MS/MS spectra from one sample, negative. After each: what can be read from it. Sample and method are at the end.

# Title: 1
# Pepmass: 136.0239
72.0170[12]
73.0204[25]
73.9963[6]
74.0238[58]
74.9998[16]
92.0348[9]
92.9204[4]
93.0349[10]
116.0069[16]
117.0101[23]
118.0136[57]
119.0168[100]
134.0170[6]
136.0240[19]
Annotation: Mass differences fit H2O to 118.0136. Formula: undetermined. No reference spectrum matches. Elutes at 1.3 min. Energy setting: 40.

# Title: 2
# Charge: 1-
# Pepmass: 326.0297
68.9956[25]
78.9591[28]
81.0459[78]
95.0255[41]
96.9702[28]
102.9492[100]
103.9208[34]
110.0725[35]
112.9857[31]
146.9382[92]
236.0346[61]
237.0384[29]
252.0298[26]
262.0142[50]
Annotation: Mass differences fit CH2O2 + H2O to 262.0142, C2H2O3 to 252.0298. Formula: undetermined. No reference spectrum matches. Elutes at 1.3 min. Energy setting: 40.

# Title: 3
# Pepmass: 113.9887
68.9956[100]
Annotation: Likely Trifluoroacetic acid, O=C(O)C(F)(F)F (C2HF3O2, [M-H]-). Likely class: Carboxylic acids and derivatives. What was isolated is the M+1 isotope of that ion. (p = 0.77). Elutes at 1.3 min. Energy setting: 40.

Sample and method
Source: Caenorhabditis elegans
Method: negative mode
Treatment: heat shock
Fraction: 4.5-5 min
Run details: fractionation: fraction 4.5-5 min
Data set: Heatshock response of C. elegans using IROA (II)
